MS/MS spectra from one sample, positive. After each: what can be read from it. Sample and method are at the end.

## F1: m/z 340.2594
96.0807   10% [C6H10N+]
113.1073   5% [C6H13N2+]
114.0914   17% [C6H12NO+]
115.0754   1%
115.0946   1%
208.1816   1%
209.1651   60% [C12H21N2O+]
210.1491   1%
210.1678   6%
226.1917   11% [C12H24N3O+]
227.1758   32% [C12H23N2O2+]
228.1592   3%
228.1788   3%
322.2493   100% [C18H32N3O2+ loss of H2O]
323.2531   17%
340.2598   69% [C18H34N3O3+ (precursor)]
Assignment: Likely O=C1CCCCCNC(=O)CCCCCNC(=O)CCCCCN1 (C18H33N3O3, [M+H]+). Likely class: Lactams. (p = 0.75). Elutes at 4.5 min.
Ranked candidates for C18H33N3O3 [M+H]+: 0.75 O=C1CCCCCNC(=O)CCCCCNC(=O)CCCCCN1; 0.25 something else

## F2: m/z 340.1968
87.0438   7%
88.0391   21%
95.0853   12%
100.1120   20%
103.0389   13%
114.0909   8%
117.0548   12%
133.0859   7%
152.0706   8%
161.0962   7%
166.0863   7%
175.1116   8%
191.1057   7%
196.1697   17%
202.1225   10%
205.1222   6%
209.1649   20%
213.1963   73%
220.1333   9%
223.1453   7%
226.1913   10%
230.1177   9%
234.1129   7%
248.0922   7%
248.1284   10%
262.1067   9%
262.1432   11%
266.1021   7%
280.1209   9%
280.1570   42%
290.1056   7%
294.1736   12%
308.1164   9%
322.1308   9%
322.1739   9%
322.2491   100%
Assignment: Low-mass fragments fit 133.0859 C6H13O3+, 117.0548 C5H9O3+, 114.0909 C6H12NO+, 103.0389 C4H7O3+, 100.1120 C6H14N+, 95.0853 C7H11+, 88.0391 C3H6NO2+, 87.0438 C4H7O2+. Elutes at 5.7 min.

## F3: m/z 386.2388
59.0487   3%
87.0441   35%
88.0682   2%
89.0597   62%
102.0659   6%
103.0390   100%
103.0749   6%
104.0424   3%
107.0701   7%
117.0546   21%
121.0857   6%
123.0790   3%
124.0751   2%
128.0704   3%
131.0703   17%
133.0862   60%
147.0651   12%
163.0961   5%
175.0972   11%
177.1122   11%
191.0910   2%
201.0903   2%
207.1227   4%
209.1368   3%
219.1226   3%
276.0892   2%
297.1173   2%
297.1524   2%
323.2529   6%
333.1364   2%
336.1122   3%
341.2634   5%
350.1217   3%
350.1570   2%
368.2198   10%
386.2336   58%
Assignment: Formula candidates: C16H36NO9+ (score 0.31, explains 74%). Low-mass fragments fit 147.0651 C6H11O4+, 133.0862 C6H13O3+, 131.0703 C6H11O3+, 121.0857 C5H13O3+, 117.0546 C5H9O3+, 107.0701 C4H11O3+, 103.0390 C4H7O3+, 102.0659 C3H8N3O+, 89.0597 C4H9O2+, 87.0441 C4H7O2+. Often a marker: 133.0862 (polyethylene glycol unit), 89.0597 (polyethylene glycol unit); isomers are possible. Elutes at 4.6 min.

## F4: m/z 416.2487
59.0491   7% [C3H7O+]
87.0442   3%
89.0597   32% [C4H9O2+ (piece *CCOCCO)]
103.0389   1%
107.0704   2%
117.0547   100% [C5H9O3+]
122.0716   1%
131.0706   1%
133.0861   18% [C6H13O3+ (piece *CCOCCOCCO)]
161.0812   7% [C7H13O4+]
177.1124   2%
416.2521   4% [C17H38NO10+ (precursor)]
Assignment: Likely COC(=O)COCCOCCOCCOCCOCCOCCOCCO (C17H34O10, [M+NH4]+). Likely class: Carboxylic acids and derivatives. (p = 0.70). Elutes at 5.7 min.
Ranked candidates for C17H34O10 [M+NH4]+: 0.70 COC(=O)COCCOCCOCCOCCOCCOCCOCCO; 0.04 O=C(O)CCOCCOCCOCCOCCOCCOCCOCCO; 0.26 something else

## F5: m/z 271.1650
68.0494   3%
70.0651   2%
72.0443   9% [C3H6NO+]
108.0443   22% [C6H6NO+]
109.0652   2%
110.0604   3%
115.0394   2%
125.8728   1%
130.0863   12% [C6H12NO2+]
139.0395   6% [C7H7O3+]
142.0862   12% [C7H12NO2+]
147.0799   2%
154.0862   13% [C8H12NO2+]
156.0115   70%
156.0654   3%
159.0813   2%
169.1017   2%
180.1022   5% [C10H14NO2+ loss of C3H9NO2]
181.0494   11%
182.1178   10% [C10H16NO2+ loss of C3H7NO2]
184.0977   6% [C9H14NO3+ loss of C4H9NO]
185.0820   2%
187.1114   2%
197.0965   2%
208.0970   100% [C11H14NO3+ loss of C2H9NO]
211.1102   3%
211.1450   3%
225.0911   4%
225.1273   2%
226.1078   14% [C11H16NO4+ loss of C2H7N]
227.0830   2%
229.1215   2%
243.1018   2%
253.0890   1%
253.1550   6% [C13H21N2O3+ loss of H2O]
271.1659   38% [C13H23N2O4+ (precursor)]
Assignment: Ion formula probably C13H23N2O4+. This scan alone may not settle the call. (p = 0.82). Elutes at 3.1 min.

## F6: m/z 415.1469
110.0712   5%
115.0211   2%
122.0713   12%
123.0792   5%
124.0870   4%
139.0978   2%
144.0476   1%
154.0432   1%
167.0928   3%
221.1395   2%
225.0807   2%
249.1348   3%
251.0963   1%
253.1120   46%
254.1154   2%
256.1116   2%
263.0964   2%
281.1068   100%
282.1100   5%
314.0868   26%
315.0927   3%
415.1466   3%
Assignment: Formula candidates: C17H27N4O4S2+ (score 0.31, explains 97%). Low-mass fragments fit 122.0713 C6H8N3+. Elutes at 2.8 min.

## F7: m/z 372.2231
59.0490   7% [C3H7O+]
87.0441   4%
89.0596   33% [C4H9O2+ (piece *CCOCCO)]
90.0631   2%
103.0389   2%
107.0704   3%
117.0547   100% [C5H9O3+]
122.0716   2%
123.0798   2%
131.0706   2%
133.0861   21% [C6H13O3+ (piece *CCOCCOCCO)]
134.0897   2%
161.0811   5% [C7H13O4+]
177.1122   2%
354.1841   1%
Assignment: Likely COC(=O)COCCOCCOCCOCCOCCOCCO (C15H30O9, [M+NH4]+). Likely class: Carboxylic acids and derivatives. (p = 0.73). Elutes at 4.9 min.
Ranked candidates for C15H30O9 [M+NH4]+: 0.73 COC(=O)COCCOCCOCCOCCOCCOCCO; 0.05 O=C(O)CCOCCOCCOCCOCCOCCOCCO; 0.22 something else

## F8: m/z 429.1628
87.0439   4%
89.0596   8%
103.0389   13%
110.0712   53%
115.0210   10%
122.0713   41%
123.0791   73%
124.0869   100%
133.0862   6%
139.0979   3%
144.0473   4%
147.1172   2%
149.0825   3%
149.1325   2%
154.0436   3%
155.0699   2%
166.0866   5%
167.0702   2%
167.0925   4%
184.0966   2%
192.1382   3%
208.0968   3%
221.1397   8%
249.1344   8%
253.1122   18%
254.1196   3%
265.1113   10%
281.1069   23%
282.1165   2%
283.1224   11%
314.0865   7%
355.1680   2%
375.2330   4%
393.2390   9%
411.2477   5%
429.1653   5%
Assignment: Formula candidates: C18H29N4O4S2+ (score 0.16, explains 93%). Low-mass fragments fit 166.0866 C9H12NO2+, 133.0862 C6H13O3+, 124.0869 C6H10N3+, 122.0713 C6H8N3+, 110.0712 C5H8N3+, 103.0389 C4H7O3+, 89.0596 C4H9O2+. Often a marker: 110.0712 (histidine immonium); isomers are possible. Elutes at 5.3 min.

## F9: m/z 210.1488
59.0490   1%
104.0494   3%
106.0651   1%
118.0651   1%
132.0809   4%
133.0889   2%
134.0966   41% [C9H12N+ loss of C3H8O2]
150.0916   2%
151.0994   1%
152.1070   2%
174.1279   24% [C12H16N+ loss of 2 H2O]
192.1385   100% [C12H18NO+ loss of H2O]
210.1490   55% [C12H20NO2+ (precursor)]
Assignment: Likely 1-[N-(2-hydroxypropyl)anilino]propan-2-ol, CC(O)CN(CC(C)O)c1ccccc1 (C12H19NO2, [M+H]+). Likely class: Organonitrogen compounds. (p = 0.71). Elutes at 5.4 min.
Ranked candidates for C12H19NO2 [M+H]+: 0.71 1-[N-(2-hydroxypropyl)anilino]propan-2-ol, CC(O)CN(CC(C)O)c1ccccc1; 0.04 1-[2-(2-hydroxypropylamino)phenyl]propan-2-ol, CC(O)CNc1ccccc1CC(C)O; 0.25 something else

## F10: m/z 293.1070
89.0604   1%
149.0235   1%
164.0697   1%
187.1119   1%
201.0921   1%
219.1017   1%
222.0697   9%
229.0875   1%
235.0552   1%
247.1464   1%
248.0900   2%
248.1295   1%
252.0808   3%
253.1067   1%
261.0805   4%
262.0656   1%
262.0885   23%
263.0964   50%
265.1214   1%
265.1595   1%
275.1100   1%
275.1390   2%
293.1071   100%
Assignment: Formula candidates: C13H17N4O2S+ (score 0.35, explains 60%). Precursor loses CH2O to 263.0964. Elutes at 2.5 min.

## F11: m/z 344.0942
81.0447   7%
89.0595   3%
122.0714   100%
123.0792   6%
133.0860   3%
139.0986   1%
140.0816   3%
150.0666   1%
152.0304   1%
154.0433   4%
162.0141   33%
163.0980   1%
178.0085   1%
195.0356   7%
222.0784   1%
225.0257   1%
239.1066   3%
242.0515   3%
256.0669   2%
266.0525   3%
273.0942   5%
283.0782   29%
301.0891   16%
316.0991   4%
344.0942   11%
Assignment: Formula candidates: C10H22N3O6S2+ (score 0.38, explains 90%). Precursor loses HNCO to 301.0891. Low-mass fragments fit 122.0714 C6H8N3+, 81.0447 C4H5N2+. Elutes at 2.7 min.

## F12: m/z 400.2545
59.0492   4%
81.0701   6% [C6H9+]
87.0444   5% [C4H7O2+]
89.0596   31% [C4H9O2+]
93.0702   4%
94.0650   13%
96.0810   4%
103.0393   5% [C4H7O3+]
105.0703   4%
107.0859   4%
109.0649   4%
117.0546   100% [C5H9O3+]
119.0857   4%
120.0816   5%
122.0720   8%
123.0794   12%
124.0876   5%
133.0862   23% [C6H13O3+]
133.1016   7% [C10H13+]
136.0760   4%
143.0853   4%
145.1018   7% [C11H13+]
157.1013   6% [C12H13+]
159.1172   10% [C12H15+]
160.1127   9% [C11H14N+]
161.0818   7%
178.1235   6% [C11H16NO+]
186.1268   4%
204.1385   10% [C13H18NO+]
255.1017   4%
276.1258   4%
319.1242   4%
364.1753   4%
364.2636   18%
382.2734   19%
400.2536   11% [C17H38NO9+ (precursor)]
Assignment: C17H38NO9+; most likely C17H34O9 as [M+NH4]+. No structure assigned. Likely class: Carboxylic acids and derivatives. This scan alone may not settle the call. (p = 0.91). Elutes at 4.9 min.
Ranked candidates for C17H34O9 [M+NH4]+: 0.40 CCOCCOCCOCCOCCOCCOCCOCC(=O)OC; 0.03 CCOC(=O)CCOCCOCCOCCOCCOCCOCCO; 0.57 something else

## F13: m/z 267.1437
59.0490   9% [C3H7O+]
72.0442   10%
87.0439   3%
89.0595   17% [C4H9O2+]
103.0388   1%
107.0700   2%
117.0545   98% [C5H9O3+]
121.0858   2%
131.0704   2%
133.0859   7% [C6H13O3+]
177.0181   2%
195.0289   3%
222.0760   7%
240.0867   100%
Assignment: C11H23O7+; most likely C11H22O7 as [M+H]+. No structure assigned. (p = 0.91). Elutes at 4.5 min.
Ranked candidates for C11H22O7 [M+H]+: 0.26 COC(=O)COCCOCCOCCOCCO; 0.74 something else

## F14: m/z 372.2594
57.9904   5%
66.9976   5%
87.9425   5%
89.0596   100% [C4H9O2+]
103.0387   8% [C4H7O3+]
106.1119   6%
133.0860   92% [C6H13O3+]
134.0896   7%
139.0321   7%
141.8158   5%
158.8725   7%
177.1133   10%
182.1931   6%
206.0821   7%
280.1219   7%
318.7368   6%
372.2544   31%
Assignment: C16H38NO8+; most likely C16H34O8 as [M+NH4]+. No structure assigned. This scan alone may not settle the call. (p = 0.86). Elutes at 3.1 min.
Ranked candidates for C16H34O8 [M+NH4]+: 0.10 CCOCCOCCOCCOCCOCCOCCOCCO; 0.90 something else

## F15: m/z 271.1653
68.0496   3%
72.0443   9% [C3H6NO+]
108.0443   28% [C6H6NO+]
109.0660   3%
109.1012   2%
110.0610   3%
115.0397   2%
130.0862   12% [C6H12NO2+]
139.0394   9% [C7H7O3+]
142.0862   16% [C7H12NO2+]
154.0864   15% [C8H12NO2+]
156.0115   100%
156.0661   3%
157.1016   2%
159.0805   2%
180.1026   5% [C10H14NO2+ loss of C3H9NO2]
181.0494   14%
182.1181   5% [C10H16NO2+ loss of C3H7NO2]
184.0972   17% [C9H14NO3+ loss of C4H9NO]
185.0817   4%
192.9402   2%
197.0952   3%
199.1141   3%
201.0900   3%
208.0970   88% [C11H14NO3+ loss of C2H9NO]
211.0763   4%
211.1125   5%
211.1463   2%
225.0553   2%
225.0926   4%
225.1289   3%
226.1075   66% [C11H16NO4+ loss of C2H7N]
229.1205   6%
243.1007   2%
253.1219   3%
253.1587   5%
Assignment: C13H23N2O4+; most likely C13H22N2O4 as [M+H]+. No structure assigned. This scan alone may not settle the call. (p = 0.71). Elutes at 2.0 min.

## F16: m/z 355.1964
59.0490   12% [C3H7O+]
87.0439   4%
89.0595   27% [C4H9O2+]
103.0388   2%
103.0752   1%
107.0704   3%
117.0545   100% [C5H9O3+]
131.0699   1%
133.0859   10% [C6H13O3+]
161.0810   2%
203.1071   1%
208.1196   1%
250.1284   2%
277.1201   2%
295.1308   1%
295.1725   2%
324.1681   1%
336.2535   1%
337.2590   1%
355.1974   2% [C15H31O9+ (precursor)]
Assignment: [M+H]+ of C15H30O9; best candidate, uncertain: COC(=O)COCCOCCOCCOCCOCCOCCO. (p = 0.62). Elutes at 5.9 min.
Ranked candidates for C15H30O9 [M+H]+: 0.62 COC(=O)COCCOCCOCCOCCOCCOCCO; 0.38 something else

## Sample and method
Source given for the study: environmental samples
Acquired on: Q Exactive
Preparation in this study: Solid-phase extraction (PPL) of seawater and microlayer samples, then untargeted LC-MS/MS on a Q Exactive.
Setting: seaspray mesocosm
Extract: solid-phase extraction (PPL)
Material: total organic matter
Data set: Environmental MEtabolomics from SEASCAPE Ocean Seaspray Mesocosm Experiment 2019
